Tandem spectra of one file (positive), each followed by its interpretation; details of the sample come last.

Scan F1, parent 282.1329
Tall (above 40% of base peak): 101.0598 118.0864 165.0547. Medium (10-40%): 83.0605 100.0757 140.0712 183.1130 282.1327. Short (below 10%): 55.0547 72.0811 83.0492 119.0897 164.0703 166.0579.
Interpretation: Tentative composition C14H20NO5+. Estimated probability 0.64. It comes off at 1.3 min.
Peaks:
- 282.1327: C14H20NO5+ precursor
- 165.0547: C9H9O3+
- 164.0703: C9H10NO2+
- 140.0712: C7H10NO2+
- 118.0864: C5H12NO2+
- 101.0598: C5H9O2+
- 100.0757: C5H10NO+
- 83.0492: C5H7O+
- 72.0811: C4H10N+
- 55.0547: C4H7+

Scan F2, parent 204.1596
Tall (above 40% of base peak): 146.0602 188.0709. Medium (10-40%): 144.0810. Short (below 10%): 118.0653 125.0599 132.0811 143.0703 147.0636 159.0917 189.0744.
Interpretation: Ion formula C10H22NO3+; adduct and structure open. This scan alone may not settle the call. Much of the strong signal is not assigned to this ion. It comes off at 1.2 min.

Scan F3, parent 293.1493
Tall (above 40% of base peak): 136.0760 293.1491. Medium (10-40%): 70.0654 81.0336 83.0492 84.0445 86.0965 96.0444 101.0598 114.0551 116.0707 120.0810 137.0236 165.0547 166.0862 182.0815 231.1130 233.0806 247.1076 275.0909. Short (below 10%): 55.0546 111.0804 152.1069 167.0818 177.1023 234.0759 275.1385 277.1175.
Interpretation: Tentative composition C15H21N2O4+. This scan alone may not settle the call. Estimated probability 0.83. It comes off at 1.3 min.
Peaks:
- 293.1491: C15H21N2O4+ precursor
- 277.1175: C14H17N2O4+ (CH4 lost)
- 275.1385: C15H19N2O3+ (H2O lost)
- 247.1076: C13H15N2O3+ (C2H6O lost)
- 234.0759: C12H12NO4+ (C3H9N lost)
- 233.0806: C13H13O4+ (C2H8N2 lost)
- 231.1130: C13H15N2O2+ (C2H6O2 lost)
- 182.0815: C9H12NO3+
- 177.1023: C10H13N2O+
- 167.0818: C8H11N2O2+
- 166.0862: C9H12NO2+
- 165.0547: C9H9O3+
- 152.1069: C9H14NO+
- 137.0236: C7H5O3+
- 136.0760: C8H10NO+
- 120.0810: C8H10N+
- 116.0707: C5H10NO2+
- 114.0551: C5H8NO2+
- 111.0804: C7H11O+
- 101.0598: C5H9O2+
- 96.0444: C5H6NO+
- 86.0965: C5H12N+
- 84.0445: C4H6NO+
- 83.0492: C5H7O+
- 81.0336: C5H5O+
- 70.0654: C4H8N+
- 55.0546: C4H7+

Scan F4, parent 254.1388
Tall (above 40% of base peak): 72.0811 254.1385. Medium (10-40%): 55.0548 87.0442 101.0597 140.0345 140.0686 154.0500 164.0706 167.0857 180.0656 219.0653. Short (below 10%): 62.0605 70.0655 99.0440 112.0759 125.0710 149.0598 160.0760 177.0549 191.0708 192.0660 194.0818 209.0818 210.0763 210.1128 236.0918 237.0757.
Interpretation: Tentative composition C13H20NO4+. Estimated probability 0.59. It comes off at 1.3 min.
Peaks:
- 254.1385: C13H20NO4+ precursor
- 210.1128: C11H16NO3+ (C2H4O lost)
- 210.0763: C10H12NO4+ (C3H8 lost)
- 209.0818: C11H13O4+ (C2H7N lost)
- 194.0818: C10H12NO3+ (C3H8O lost)
- 192.0660: C10H10NO3+ (C3H10O lost)
- 191.0708: C11H11O3+ (C2H9NO lost)
- 180.0656: C9H10NO3+ (C4H10O lost)
- 177.0549: C10H9O3+ (C3H11NO lost)
- 164.0706: C9H10NO2+ (C4H10O2 lost)
- 160.0760: C10H10NO+ (C3H10O3 lost)
- 154.0500: C7H8NO3+
- 149.0598: C9H9O2+
- 140.0345: C6H6NO3+
- 112.0759: C6H10NO+
- 101.0597: C5H9O2+
- 99.0440: C5H7O2+
- 87.0442: C4H7O2+
- 72.0811: C4H10N+
- 70.0655: C4H8N+
- 62.0605: C2H8NO+
- 55.0548: C4H7+

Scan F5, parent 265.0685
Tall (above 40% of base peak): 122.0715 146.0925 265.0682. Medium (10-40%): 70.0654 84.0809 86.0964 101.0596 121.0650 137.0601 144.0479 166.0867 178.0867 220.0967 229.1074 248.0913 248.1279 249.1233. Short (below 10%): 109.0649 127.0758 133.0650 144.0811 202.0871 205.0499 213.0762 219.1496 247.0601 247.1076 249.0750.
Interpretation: Fragments with one fitting formula: 146.0925 C5H12N3O2+, 144.0811 C10H10N+, 137.0601 C8H9O2+, 127.0758 C7H11O2+, 122.0715 C6H8N3+, 121.0650 C8H9O+, 109.0649 C7H9O+, 101.0596 C5H9O2+, 86.0964 C5H12N+, 84.0809 C5H10N+, 70.0654 C4H8N+. It comes off at 1.3 min.

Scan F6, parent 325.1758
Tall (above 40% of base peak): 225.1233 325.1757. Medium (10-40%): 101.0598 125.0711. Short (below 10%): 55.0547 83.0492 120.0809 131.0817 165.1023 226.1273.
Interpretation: Tentative composition C16H25N2O5+. This scan alone may not settle the call. Estimated probability 0.71. It comes off at 1.2 min.
Peaks:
- 325.1757: C16H25N2O5+ precursor
- 225.1233: C11H17N2O3+
- 165.1023: C9H13N2O+
- 131.0817: C5H11N2O2+
- 125.0711: C6H9N2O+
- 120.0809: C8H10N+
- 101.0598: C5H9O2+
- 83.0492: C5H7O+
- 55.0547: C4H7+

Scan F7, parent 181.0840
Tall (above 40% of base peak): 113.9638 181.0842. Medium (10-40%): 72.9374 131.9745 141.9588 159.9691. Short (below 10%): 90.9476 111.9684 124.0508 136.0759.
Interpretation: Ion formula C8H14NaO3+; adduct and structure open. This ion alone may not settle the call. Much of the strong signal is not assigned to this ion. It comes off at 1.1 min.

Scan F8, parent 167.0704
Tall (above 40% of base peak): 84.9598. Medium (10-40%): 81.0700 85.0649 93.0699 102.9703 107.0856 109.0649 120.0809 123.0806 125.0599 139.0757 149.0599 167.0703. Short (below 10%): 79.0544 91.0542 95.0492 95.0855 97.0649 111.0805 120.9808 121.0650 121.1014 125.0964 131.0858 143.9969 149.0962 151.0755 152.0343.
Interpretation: Precursor loses H2O to 149.0599, CO to 139.0757, C2H2O to 125.0599, CO2 to 123.0806. Fragments with one fitting formula: 139.0757 C8H11O2+, 125.0599 C7H9O2+, 123.0806 C8H11O+, 121.0650 C8H9O+, 109.0649 C7H9O+, 107.0856 C8H11+, 97.0649 C6H9O+, 95.0855 C7H11+, 93.0699 C7H9+, 91.0542 C7H7+, 85.0649 C5H9O+, 81.0700 C6H9+, 79.0544 C6H7+. It comes off at 1.2 min.

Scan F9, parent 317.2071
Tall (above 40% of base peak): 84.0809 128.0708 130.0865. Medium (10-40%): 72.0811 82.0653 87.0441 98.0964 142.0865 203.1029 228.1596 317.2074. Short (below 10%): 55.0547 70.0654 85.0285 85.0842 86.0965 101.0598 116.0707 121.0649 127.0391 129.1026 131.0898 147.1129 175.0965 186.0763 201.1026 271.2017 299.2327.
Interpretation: Ion C15H29N2O5+, likely [M+H]+ of C15H28N2O5; structure open. Estimated probability 0.84. It comes off at 1.2 min.
Peaks:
- 317.2074: C15H29N2O5+ precursor
- 271.2017: C14H27N2O3+ (CH2O2 lost)
- 228.1596: C12H22NO3+ (C3H7NO2 lost)
- 203.1029: C8H15N2O4+
- 201.1026: C12H13N2O+
- 186.0763: C8H12NO4+
- 175.0965: C8H15O4+
- 147.1129: C6H15N2O2+
- 142.0865: C7H12NO2+
- 130.0865: C6H12NO2+
- 129.1026: C6H13N2O+
- 128.0708: C6H10NO2+
- 127.0391: C6H7O3+
- 121.0649: C8H9O+
- 116.0707: C5H10NO2+
- 101.0598: C5H9O2+
- 98.0964: C6H12N+
- 87.0441: C4H7O2+
- 86.0965: C5H12N+
- 85.0285: C4H5O2+
- 84.0809: C5H10N+
- 82.0653: C5H8N+
- 72.0811: C4H10N+
- 70.0654: C4H8N+
- 55.0547: C4H7+

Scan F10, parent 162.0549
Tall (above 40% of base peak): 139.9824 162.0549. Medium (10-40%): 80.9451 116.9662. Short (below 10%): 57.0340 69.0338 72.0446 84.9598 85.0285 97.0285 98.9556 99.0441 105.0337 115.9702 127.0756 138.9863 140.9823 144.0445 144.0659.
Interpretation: Tentative composition C9H8NO2+. It comes off at 1.2 min.

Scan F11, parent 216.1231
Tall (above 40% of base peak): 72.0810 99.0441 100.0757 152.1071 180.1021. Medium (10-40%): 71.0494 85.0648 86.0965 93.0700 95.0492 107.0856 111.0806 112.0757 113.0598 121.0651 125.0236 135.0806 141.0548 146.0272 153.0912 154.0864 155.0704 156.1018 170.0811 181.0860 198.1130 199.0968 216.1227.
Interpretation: Tentatively 3-methyl-2-(4-oxopentanoylamino)butanoic acid, CC(=O)CCC(=O)NC(C(=O)O)C(C)C (C10H17NO4, [M+H]+). Estimated probability 0.63. It comes off at 1.1 min.
Possible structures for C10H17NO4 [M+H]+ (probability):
- 3-methyl-2-(4-oxopentanoylamino)butanoic acid, CC(=O)CCC(=O)NC(C(=O)O)C(C)C, p=0.63
- something else, p=0.37
Peaks:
- 216.1227: C10H18NO4+ precursor
- 199.0968: C10H15O4+ (NH3 lost)
- 198.1130: C10H16NO3+ (H2O lost)
- 181.0860: C10H13O3+ (H2O + NH3 lost)
- 180.1021: C10H14NO2+ (2 H2O lost)
- 170.0811: C8H12NO3+ (C2H6O lost)
- 156.1018: C8H14NO2+ (C2H4O2 lost)
- 155.0704: C8H11O3+ (C2H7NO lost)
- 154.0864: C8H12NO2+ (C2H6O2 lost)
- 153.0912: C9H13O2+ (CH5NO2 lost)
- 152.1071: C9H14NO+ (CH2O2 + H2O lost)
- 141.0548: C7H9O3+ (C3H9NO lost)
- 135.0806: C9H11O+ (CH7NO3 lost)
- 121.0651: C8H9O+ (C2H9NO3 lost)
- 113.0598: C6H9O2+
- 112.0757: C6H10NO+
- 111.0806: C7H11O+
- 107.0856: C8H11+
- 100.0757: C5H10NO+
- 99.0441: C5H7O2+
- 95.0492: C6H7O+
- 93.0700: C7H9+
- 86.0965: C5H12N+
- 85.0648: C5H9O+
- 72.0810: C4H10N+
- 71.0494: C4H7O+

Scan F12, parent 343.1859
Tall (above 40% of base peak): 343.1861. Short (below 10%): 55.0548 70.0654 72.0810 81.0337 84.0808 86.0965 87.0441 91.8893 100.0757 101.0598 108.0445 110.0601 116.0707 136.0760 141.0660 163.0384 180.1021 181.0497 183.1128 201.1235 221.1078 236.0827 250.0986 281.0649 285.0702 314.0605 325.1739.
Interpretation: Tentative composition C16H27N2O6+. This scan alone may not settle the call. Estimated probability 0.69. It comes off at 1.1 min.
Peaks:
- 343.1861: C16H27N2O6+ precursor
- 201.1235: C9H17N2O3+
- 183.1128: C9H15N2O2+
- 181.0497: C9H9O4+
- 180.1021: C10H14NO2+
- 163.0384: C9H7O3+
- 141.0660: C6H9N2O2+
- 136.0760: C8H10NO+
- 116.0707: C5H10NO2+
- 110.0601: C6H8NO+
- 108.0445: C6H6NO+
- 101.0598: C5H9O2+
- 100.0757: C5H10NO+
- 87.0441: C4H7O2+
- 86.0965: C5H12N+
- 84.0808: C5H10N+
- 81.0337: C5H5O+
- 72.0810: C4H10N+
- 70.0654: C4H8N+
- 55.0548: C4H7+

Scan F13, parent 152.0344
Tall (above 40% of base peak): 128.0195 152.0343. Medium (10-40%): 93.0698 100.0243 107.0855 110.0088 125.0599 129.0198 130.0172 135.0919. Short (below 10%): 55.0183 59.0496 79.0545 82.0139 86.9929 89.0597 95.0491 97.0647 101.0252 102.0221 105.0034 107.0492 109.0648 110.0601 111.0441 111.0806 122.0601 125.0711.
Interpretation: Fragments with one fitting formula: 89.0597 C4H9O2+, 55.0183 C3H3O+. It comes off at 1.3 min.

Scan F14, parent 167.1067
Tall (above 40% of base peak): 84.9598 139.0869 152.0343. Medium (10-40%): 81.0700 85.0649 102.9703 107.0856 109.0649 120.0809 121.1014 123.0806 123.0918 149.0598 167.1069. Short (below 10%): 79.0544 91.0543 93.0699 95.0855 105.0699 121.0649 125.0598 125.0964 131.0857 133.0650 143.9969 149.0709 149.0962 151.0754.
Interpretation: Precursor loses CH2O2 to 121.1014, C2H4O2 to 107.0856. Fragments with one fitting formula: 149.0962 C10H13O+, 139.0869 C7H11N2O+, 125.0964 C8H13O+, 125.0598 C7H9O2+, 123.0918 C7H11N2+, 123.0806 C8H11O+, 121.1014 C9H13+, 121.0649 C8H9O+, 120.0809 C8H10N+, 109.0649 C7H9O+, 107.0856 C8H11+, 105.0699 C8H9+, 95.0855 C7H11+, 93.0699 C7H9+, 91.0543 C7H7+, 85.0649 C5H9O+, 81.0700 C6H9+, 79.0544 C6H7+. It comes off at 1.2 min.

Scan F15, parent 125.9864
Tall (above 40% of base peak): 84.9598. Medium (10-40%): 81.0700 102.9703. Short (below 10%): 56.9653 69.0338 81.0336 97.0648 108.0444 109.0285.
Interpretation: Reads as calcium adduct ion (CaC3H4NO2+). Estimated probability 0.65. It comes off at 1.2 min.

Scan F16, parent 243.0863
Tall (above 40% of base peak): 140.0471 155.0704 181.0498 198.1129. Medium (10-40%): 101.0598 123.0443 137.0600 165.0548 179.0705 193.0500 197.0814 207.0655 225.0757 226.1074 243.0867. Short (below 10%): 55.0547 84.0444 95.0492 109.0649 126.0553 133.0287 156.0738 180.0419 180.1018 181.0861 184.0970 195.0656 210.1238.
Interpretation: [M+H]+ of C11H14O6; a weak lead is 2,3-dihydroxy-1-(4-hydroxy-3,5-dimethoxyphenyl)propan-1-one, COc1cc(C(=O)C(O)CO)cc(OC)c1O or something close to it. Estimated probability 0.51. It comes off at 1.2 min.
Possible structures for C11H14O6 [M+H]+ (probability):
- 2,3-dihydroxy-1-(4-hydroxy-3,5-dimethoxyphenyl)propan-1-one, COc1cc(C(=O)C(O)CO)cc(OC)c1O, p=0.42
- something else, p=0.58
Peaks:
- 243.0867: C11H15O6+ precursor
- 225.0757: C11H13O5+ (H2O lost)
- 207.0655: C11H11O4+ (2 H2O lost)
- 197.0814: C10H13O4+ (CH2O2 lost)
- 195.0656: C10H11O4+ (CH4O2 lost)
- 193.0500: C10H9O4+ (CH6O2 lost)
- 181.0861: C10H13O3+ (CH2O3 lost)
- 181.0498: C9H9O4+ (C2H6O2 lost)
- 179.0705: C10H11O3+ (CH2O2 + H2O lost)
- 165.0548: C9H9O3+ (C2H6O3 lost)
- 155.0704: C8H11O3+ (C3H4O3 lost)
- 140.0471: C7H8O3+•
- 137.0600: C8H9O2+
- 133.0287: C8H5O2+
- 123.0443: C7H7O2+
- 109.0649: C7H9O+
- 101.0598: C5H9O2+
- 95.0492: C6H7O+
- 55.0547: C4H7+

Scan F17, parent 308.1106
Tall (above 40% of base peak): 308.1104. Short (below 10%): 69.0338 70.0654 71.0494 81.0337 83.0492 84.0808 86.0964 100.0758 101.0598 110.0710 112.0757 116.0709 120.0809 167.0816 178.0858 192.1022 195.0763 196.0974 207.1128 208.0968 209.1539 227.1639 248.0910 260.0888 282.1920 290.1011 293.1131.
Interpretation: Tentative composition C13H19NNaO6+. Estimated probability 0.60. It comes off at 1.2 min.
Peaks:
- 308.1104: C13H19NNaO6+ precursor
- 290.1011: C13H17NNaO5+ (H2O lost)
- 260.0888: C12H15NNaO4+ (CH4O2 lost)
- 248.0910: C13H14NO4+ (H5NaO2 lost)
- 208.0968: C11H14NO3+
- 196.0974: C10H14NO3+
- 192.1022: C11H14NO2+
- 178.0858: C10H12NO2+
- 120.0809: C8H10N+
- 116.0709: C5H10NO2+
- 112.0757: C6H10NO+
- 101.0598: C5H9O2+
- 100.0758: C5H10NO+
- 86.0964: C5H12N+
- 84.0808: C5H10N+
- 83.0492: C5H7O+
- 81.0337: C5H5O+
- 71.0494: C4H7O+
- 70.0654: C4H8N+
- 69.0338: C4H5O+

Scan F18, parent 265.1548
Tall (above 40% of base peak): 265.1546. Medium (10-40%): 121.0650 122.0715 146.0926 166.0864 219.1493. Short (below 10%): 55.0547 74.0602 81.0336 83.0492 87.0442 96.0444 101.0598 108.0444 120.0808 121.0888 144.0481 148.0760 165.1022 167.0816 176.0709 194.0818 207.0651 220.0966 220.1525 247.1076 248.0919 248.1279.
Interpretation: Ion C14H21N2O3+, likely [M+H]+ of C14H20N2O3; structure open. This scan alone may not settle the call. Estimated probability 0.76. It comes off at 1.1 min.
Peaks:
- 265.1546: C14H21N2O3+ precursor
- 248.1279: C14H18NO3+ (NH3 lost)
- 220.0966: C12H14NO3+ (C2H7N lost)
- 219.1493: C13H19N2O+ (CH2O2 lost)
- 194.0818: C10H12NO3+ (C4H9N lost)
- 176.0709: C10H10NO2+ (C4H11NO lost)
- 167.0816: C8H11N2O2+ (C6H10O lost)
- 166.0864: C9H12NO2+ (C5H9NO lost)
- 165.1022: C9H13N2O+
- 148.0760: C9H10NO+
- 121.0650: C8H9O+
- 120.0808: C8H10N+
- 108.0444: C6H6NO+
- 101.0598: C5H9O2+
- 96.0444: C5H6NO+
- 87.0442: C4H7O2+
- 83.0492: C5H7O+
- 81.0336: C5H5O+
- 74.0602: C3H8NO+
- 55.0547: C4H7+

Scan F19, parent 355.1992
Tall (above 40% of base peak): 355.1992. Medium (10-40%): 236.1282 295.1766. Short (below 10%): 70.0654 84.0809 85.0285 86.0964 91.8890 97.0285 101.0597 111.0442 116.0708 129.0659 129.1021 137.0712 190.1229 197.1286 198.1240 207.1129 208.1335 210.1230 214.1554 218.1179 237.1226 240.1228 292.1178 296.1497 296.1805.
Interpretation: Fragments with one fitting formula: 137.0712 C7H9N2O+, 129.1021 C6H13N2O+, 129.0659 C5H9N2O2+, 116.0708 C5H10NO2+, 111.0442 C6H7O2+, 101.0597 C5H9O2+, 97.0285 C5H5O2+, 86.0964 C5H12N+, 85.0285 C4H5O2+, 84.0809 C5H10N+, 70.0654 C4H8N+. It comes off at 1.3 min.

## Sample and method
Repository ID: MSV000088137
